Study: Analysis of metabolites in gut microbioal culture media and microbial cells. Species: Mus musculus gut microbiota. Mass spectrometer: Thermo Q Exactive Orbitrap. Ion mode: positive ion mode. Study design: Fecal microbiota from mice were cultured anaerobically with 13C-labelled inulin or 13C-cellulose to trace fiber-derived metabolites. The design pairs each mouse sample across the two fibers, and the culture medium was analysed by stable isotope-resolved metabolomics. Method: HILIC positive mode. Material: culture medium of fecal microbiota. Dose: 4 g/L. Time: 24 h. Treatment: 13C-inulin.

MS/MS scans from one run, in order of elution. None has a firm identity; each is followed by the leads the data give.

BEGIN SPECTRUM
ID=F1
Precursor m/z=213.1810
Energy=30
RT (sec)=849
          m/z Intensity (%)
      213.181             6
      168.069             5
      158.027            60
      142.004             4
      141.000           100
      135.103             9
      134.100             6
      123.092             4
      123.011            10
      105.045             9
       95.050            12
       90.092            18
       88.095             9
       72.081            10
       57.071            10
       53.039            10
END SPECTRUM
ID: No confident match or formula. The spectrum may be mixed.

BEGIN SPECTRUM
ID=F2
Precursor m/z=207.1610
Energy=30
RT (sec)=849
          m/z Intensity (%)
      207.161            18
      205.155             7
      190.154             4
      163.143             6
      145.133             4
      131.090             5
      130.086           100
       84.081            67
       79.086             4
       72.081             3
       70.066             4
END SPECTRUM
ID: Fragments with one fitting formula: 84.081 C5H10N+. Commonly read as 84.081 (lysine or pipecolate immonium), though other structures fit.

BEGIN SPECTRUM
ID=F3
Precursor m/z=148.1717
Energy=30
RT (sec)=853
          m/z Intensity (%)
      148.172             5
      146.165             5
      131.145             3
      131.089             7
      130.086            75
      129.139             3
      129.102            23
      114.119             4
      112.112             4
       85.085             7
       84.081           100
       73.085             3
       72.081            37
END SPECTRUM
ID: Ion formula C7H20N3+; adduct and structure open. What was isolated is the M+2 isotope of that ion.

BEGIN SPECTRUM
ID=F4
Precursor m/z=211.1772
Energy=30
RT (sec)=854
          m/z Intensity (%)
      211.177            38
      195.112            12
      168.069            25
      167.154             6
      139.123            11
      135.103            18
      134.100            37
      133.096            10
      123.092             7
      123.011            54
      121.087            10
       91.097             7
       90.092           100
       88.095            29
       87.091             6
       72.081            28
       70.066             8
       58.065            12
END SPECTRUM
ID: Fragments with one fitting formula: 139.123 C8H15N2+, 90.092 C4H12NO+, 87.091 C4H11N2+, 72.081 C4H10N+, 58.065 C3H8N+.

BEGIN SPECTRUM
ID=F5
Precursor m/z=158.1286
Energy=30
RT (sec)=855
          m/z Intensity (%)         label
      158.129            84   precursor
      156.149            23
      141.000            89
      115.123            12 C6H15N2+ (loss of HNCO)
      113.107            44 C6H13N2+ (loss of CH3NO)
      112.076             8 C6H10NO+ (loss of CH6N2)
      105.045            32
       98.097            21 C6H12N+ (loss of CH4N2O)
       95.050            56
       89.108            60 C4H13N2+ (loss of C3H3NO)
       88.076            11 C4H10NO+ (loss of C3H6N2)
       87.083            13
       85.077            31 C4H9N2+ (loss of C3H7NO)
       84.081            32 C5H10N+ (loss of C2H6N2O)
       72.081           100 C4H10N+ (loss of C3H6N2O)
       71.050            11 C4H7O+ (loss of C3H9N3)
       70.066            51 C4H8N+ (loss of C3H8N2O)
       53.039            38       C4H5+
END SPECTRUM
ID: Best ion formula, uncertain: C7H16N3O+. May be an in-source fragment. The spectrum may be mixed.

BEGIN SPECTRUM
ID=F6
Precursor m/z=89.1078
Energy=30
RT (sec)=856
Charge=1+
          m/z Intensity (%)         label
       73.085             5
       72.081           100 C4H10N+ (loss of NH3)
END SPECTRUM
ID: Likely formula C4H12N2 ([M+H]+, ion C4H13N2+). Class: Organonitrogen compounds.
Structure candidates for C4H12N2 [M+H]+, most likely first: 16% Putrescine, NCCCCN; 5% 1,1-Dimethylethylenediamine, CN(C)CCN; 3% N-Ethylethylenediamine, CCNCCN; 76% not listed

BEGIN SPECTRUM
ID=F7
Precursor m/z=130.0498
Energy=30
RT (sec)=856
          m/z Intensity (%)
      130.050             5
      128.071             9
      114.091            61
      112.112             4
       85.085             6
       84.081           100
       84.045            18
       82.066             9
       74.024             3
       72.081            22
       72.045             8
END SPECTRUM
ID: Best ion formula, uncertain: C5H8NO3+. This scan alone may not settle the call. Some main peaks are unassigned, so the spectrum may be mixed. The spectrum may be mixed.

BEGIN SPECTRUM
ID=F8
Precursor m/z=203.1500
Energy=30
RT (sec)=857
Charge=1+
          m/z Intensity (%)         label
      203.150           100   precursor
      184.116             1
      172.108             9 C7H14N3O2+ (loss of CH5N)
      158.129            16 C7H16N3O+ (loss of CH3NO)
      158.092             5 C6H12N3O2+ (loss of C2H7N)
      133.097             7 C5H13N2O2+ (loss of C3H6N2)
      117.074             2
      116.071            32 C5H10NO2+ (loss of C3H9N3)
      115.087             5 C5H11N2O+ (loss of C3H8N2O)
       88.087            23    C3H10N3+
       72.081             3     C4H10N+
       71.061             4     C3H7N2+
       70.066            14      C4H8N+
END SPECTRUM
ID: Tentatively Symmetric dimethylarginine, CN=C(NC)NCCCC(N)C(=O)O (C8H18N4O2, [M+H]+).
Structure candidates for C8H18N4O2 [M+H]+, most likely first: 53% Symmetric dimethylarginine, CN=C(NC)NCCCC(N)C(=O)O; 12% N,N-dimethylarginine, [H]N=C(NCCCC(N)C(=O)O)N(C)C; 35% not listed

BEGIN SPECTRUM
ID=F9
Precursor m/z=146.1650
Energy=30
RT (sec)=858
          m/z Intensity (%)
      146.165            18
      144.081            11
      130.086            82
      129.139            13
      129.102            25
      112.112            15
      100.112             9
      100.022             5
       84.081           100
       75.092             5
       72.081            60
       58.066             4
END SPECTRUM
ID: Ion formula C7H20N3+; adduct and structure open. Some main peaks are unassigned, so the spectrum may be mixed.

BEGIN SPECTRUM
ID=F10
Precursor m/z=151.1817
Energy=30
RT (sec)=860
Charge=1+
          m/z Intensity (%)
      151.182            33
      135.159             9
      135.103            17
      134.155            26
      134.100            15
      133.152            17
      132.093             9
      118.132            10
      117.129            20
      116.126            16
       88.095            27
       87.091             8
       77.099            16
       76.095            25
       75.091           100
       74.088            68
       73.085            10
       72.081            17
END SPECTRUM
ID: Neutral losses: NH3 to 134.155.

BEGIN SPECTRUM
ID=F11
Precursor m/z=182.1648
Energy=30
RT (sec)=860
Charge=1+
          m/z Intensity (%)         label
      182.165             6   precursor
      165.091             8
      165.054            10
      155.118             6
      140.126             7
      139.123           100 C8H15N2+ (loss of C2H5N)
      137.096             5
      136.076            17
      127.050             9
      123.081            22
      113.107             9 C6H13N2+ (loss of C4H7N)
      111.092             9 C6H11N2+ (loss of C4H9N)
      105.034             6
       99.056             9
       84.081             6 C5H10N+ (loss of C5H10N2)
       76.095             5
       74.097            18     C4H12N+
       72.081            33     C4H10N+
END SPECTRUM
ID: Likely formula C10H19N3 ([M+H]+, ion C10H20N3+).

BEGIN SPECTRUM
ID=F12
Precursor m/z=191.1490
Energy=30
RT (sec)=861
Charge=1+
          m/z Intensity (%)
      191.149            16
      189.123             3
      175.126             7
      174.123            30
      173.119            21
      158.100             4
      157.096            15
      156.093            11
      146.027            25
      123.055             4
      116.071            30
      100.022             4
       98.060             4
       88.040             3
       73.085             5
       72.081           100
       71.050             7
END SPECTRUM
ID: Neutral losses: NH3 to 174.123. Fragments with one fitting formula: 116.071 C5H10NO2+, 72.081 C4H10N+.

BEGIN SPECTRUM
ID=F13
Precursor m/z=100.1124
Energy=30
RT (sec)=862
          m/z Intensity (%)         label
      100.112           100   precursor
       98.097            11
       84.081             5 C5H10N+ (loss of CH4)
       83.086            19 C6H11+ (loss of NH3)
       83.050             4
       82.066            24
       72.081            18 C4H10N+ (loss of C2H4)
       72.045             8
       59.061             6
       58.066            54 C3H8N+ (loss of C3H6)
       58.030             9
       57.071             5 C4H9+ (loss of C2H5N)
       56.050            48 C3H6N+ (loss of C3H8)
       55.055            35 C4H7+ (loss of C2H7N)
END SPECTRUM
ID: Likely formula C6H13N ([M+H]+, ion C6H14N+). The spectrum may be mixed.
Structure candidates for C6H13N [M+H]+, most likely first: 7% Hexamethyleneimine, C1CCCNCC1; 4% 4-Methylpiperidine, CC1CCNCC1; 89% not listed

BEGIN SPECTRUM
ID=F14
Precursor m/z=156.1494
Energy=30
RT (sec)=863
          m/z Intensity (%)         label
      156.149            87   precursor
      141.065             6
      141.000            71
      114.091             6
      113.108            76 C6H13N2+ (loss of C2H5N)
      112.076             6
      111.081            13
      110.072             6
      105.045            26
       97.065             9
       96.081            19 C6H10N+ (loss of C2H8N2)
       95.050            40
       86.080             8
       85.077           100 C4H9N2+ (loss of C4H9N)
       84.081             8 C5H10N+ (loss of C3H8N2)
       72.081            84 C4H10N+ (loss of C4H8N2)
       70.066            17 C4H8N+ (loss of C4H10N2)
       53.039            34       C4H5+
END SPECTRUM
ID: Best ion formula, uncertain: C8H18N3+.

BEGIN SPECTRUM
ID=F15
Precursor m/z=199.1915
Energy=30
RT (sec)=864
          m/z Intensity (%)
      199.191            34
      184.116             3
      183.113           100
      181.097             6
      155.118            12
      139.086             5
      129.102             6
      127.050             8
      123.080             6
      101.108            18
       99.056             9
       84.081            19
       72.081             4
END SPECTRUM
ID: Ion formula C10H23N4+; adduct and structure open. This ion alone may not settle the call. Some main peaks are unassigned, so the spectrum may be mixed.

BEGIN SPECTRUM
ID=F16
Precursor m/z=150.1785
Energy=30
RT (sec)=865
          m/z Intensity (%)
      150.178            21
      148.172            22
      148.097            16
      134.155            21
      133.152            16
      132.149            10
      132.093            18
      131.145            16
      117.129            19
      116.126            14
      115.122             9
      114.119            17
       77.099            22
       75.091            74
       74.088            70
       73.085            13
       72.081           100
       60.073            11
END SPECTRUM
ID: Neutral losses: NH3 to 133.152.

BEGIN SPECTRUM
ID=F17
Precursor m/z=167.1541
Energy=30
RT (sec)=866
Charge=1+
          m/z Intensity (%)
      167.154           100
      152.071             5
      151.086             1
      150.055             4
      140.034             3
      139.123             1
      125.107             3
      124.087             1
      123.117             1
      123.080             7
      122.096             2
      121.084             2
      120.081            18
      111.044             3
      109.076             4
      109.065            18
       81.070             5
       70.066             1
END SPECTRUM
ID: Ion formula C10H19N2+; adduct and structure open. This ion alone may not settle the call.

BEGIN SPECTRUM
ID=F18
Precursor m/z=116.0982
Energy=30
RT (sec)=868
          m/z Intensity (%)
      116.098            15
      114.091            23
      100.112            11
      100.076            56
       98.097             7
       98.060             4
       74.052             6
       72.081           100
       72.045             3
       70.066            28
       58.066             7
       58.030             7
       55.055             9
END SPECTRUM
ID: Not annotated. The spectrum may be mixed.

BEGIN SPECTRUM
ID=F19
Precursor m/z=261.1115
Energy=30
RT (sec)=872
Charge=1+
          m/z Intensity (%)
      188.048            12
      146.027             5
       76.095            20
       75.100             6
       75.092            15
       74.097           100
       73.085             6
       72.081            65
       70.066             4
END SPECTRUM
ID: Fragments with one fitting formula: 75.092 C3H11N2+, 74.097 C4H12N+, 72.081 C4H10N+. The spectrum may be mixed.

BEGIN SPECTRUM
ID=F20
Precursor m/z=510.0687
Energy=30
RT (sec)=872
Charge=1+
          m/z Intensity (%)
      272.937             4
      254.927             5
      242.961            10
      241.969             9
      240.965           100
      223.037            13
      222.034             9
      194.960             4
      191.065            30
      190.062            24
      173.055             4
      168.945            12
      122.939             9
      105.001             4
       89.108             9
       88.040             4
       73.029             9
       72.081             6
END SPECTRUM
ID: Fragments with one fitting formula: 89.108 C4H13N2+, 73.029 C3H5O2+, 72.081 C4H10N+.

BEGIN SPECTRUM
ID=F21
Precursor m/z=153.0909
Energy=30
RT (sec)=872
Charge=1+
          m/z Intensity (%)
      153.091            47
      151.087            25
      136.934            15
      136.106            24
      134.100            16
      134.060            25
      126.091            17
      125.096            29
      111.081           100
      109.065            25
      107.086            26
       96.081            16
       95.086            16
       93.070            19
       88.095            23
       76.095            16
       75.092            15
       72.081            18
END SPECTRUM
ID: Ion formula C9H13O2+; adduct and structure open.

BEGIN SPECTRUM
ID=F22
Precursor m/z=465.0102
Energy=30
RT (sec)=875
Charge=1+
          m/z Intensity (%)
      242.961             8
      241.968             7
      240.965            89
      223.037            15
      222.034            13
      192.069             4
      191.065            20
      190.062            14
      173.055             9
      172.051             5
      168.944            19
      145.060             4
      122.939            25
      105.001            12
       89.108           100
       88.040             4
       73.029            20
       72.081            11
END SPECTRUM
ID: Fragments with one fitting formula: 89.108 C4H13N2+, 73.029 C3H5O2+, 72.081 C4H10N+.

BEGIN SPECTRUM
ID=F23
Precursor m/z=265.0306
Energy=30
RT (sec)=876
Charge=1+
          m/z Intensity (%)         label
      265.031             9   precursor
      249.134            11
      219.025            17 C7H11N2O2S2+ (loss of CH2O2)
      188.048            11
      175.983            29 C5H6NO2S2+ (loss of C3H7NO2)
      174.975            15 C5H5NO2S2+•
      146.027            36   C5H8NO2S+
      134.027            20   C4H8NO2S+
      132.011            90   C4H6NO2S+
      110.072            12
       89.108            13
       88.022            13     C3H6NS+
       84.081            10     C5H10N+
       76.095            73
       75.100             9
       75.091            23
       74.097           100
       72.081            48     C4H10N+
END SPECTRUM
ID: Likely formula C8H12N2O4S2 ([M+H]+, ion C8H13N2O4S2+). Class: Carboxylic acids and derivatives. This scan alone may not settle the call.

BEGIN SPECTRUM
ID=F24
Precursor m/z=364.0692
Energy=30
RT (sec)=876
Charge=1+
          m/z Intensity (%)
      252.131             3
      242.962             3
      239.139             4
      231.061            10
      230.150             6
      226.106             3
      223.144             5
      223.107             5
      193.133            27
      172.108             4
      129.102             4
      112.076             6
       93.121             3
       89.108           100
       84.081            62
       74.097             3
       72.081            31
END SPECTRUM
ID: Candidate ion formulas, none certain: C15H17F2KN3OS+ (75% of fragment height). The first would be C15H17F2N3OS as [M+K]+. If C15H17F2KN3OS+: fragment formulas: 231.061 C12H16KS+, 193.133 C11H17N2O+, 112.076 C6H10NO+, 89.108 C4H13N2+, 84.081 C5H10N+, 72.081 C4H10N+.

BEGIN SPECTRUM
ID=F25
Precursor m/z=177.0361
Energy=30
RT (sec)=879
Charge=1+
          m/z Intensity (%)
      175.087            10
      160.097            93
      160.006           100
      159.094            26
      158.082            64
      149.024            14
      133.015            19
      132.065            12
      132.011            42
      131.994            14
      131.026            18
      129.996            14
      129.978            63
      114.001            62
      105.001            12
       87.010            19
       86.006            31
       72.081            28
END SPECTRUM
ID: Unknown. The spectrum may be mixed.
